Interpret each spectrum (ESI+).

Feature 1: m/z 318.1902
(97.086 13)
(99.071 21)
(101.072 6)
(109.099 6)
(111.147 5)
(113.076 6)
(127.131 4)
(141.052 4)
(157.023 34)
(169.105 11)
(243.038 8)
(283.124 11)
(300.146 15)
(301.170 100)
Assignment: Ion formula C15H28NO6+; adduct and structure open. This scan alone may not settle the call. Much of the strong signal is not assigned to this ion. Retention 184 s.

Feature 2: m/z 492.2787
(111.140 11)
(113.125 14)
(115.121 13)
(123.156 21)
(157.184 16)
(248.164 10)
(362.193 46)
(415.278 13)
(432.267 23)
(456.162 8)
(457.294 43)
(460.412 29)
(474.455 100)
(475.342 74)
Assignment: Ion formula C23H42NO10+; adduct and structure open. This scan alone may not settle the call. Retention 186 s.

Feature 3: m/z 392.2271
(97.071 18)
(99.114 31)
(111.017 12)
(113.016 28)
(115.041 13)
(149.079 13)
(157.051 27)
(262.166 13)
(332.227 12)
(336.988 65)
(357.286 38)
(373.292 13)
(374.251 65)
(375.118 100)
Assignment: Small ions: 157.051 C8H5N4+. Formula: undetermined. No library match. Retention 187 s.

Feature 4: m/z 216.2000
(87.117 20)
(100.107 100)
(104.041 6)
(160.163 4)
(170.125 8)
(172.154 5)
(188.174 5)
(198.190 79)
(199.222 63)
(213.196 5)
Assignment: Precursor loses H2O to 198.190. Formula: undetermined. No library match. Retention 199 s.

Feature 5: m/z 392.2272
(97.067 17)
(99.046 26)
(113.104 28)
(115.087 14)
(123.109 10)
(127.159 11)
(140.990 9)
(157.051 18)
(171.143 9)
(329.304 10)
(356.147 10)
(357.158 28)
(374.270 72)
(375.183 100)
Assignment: Best ion formula, uncertain: C18H34NO8+. This spectrum alone may not be enough to confirm it. Much of the strong signal is not assigned to this ion. Retention 211 s.

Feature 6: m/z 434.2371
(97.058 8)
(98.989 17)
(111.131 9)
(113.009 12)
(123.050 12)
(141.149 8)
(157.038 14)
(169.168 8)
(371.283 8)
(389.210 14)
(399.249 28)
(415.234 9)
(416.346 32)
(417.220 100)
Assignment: Best ion formula, uncertain: C20H36NO9+. This scan alone may not settle the call. Much of the strong signal is not assigned to this ion. Retention 213 s.

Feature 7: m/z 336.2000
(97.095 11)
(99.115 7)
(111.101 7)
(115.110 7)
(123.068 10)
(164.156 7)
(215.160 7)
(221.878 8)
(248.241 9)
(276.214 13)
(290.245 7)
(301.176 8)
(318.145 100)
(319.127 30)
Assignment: Best ion formula, uncertain: C15H30NO7+. This scan alone may not settle the call. Retention 216 s.

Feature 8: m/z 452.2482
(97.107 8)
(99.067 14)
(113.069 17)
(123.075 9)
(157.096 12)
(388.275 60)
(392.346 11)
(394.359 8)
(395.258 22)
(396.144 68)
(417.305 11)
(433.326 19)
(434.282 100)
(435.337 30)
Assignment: Best ion formula, uncertain: C20H38NO10+. Another ion of the same compound would help confirm this. Much of the strong signal is not assigned to this ion. Retention 217 s.

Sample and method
Species: Homo sapiens
Acquired on: LTQ Velos ETD
Preparation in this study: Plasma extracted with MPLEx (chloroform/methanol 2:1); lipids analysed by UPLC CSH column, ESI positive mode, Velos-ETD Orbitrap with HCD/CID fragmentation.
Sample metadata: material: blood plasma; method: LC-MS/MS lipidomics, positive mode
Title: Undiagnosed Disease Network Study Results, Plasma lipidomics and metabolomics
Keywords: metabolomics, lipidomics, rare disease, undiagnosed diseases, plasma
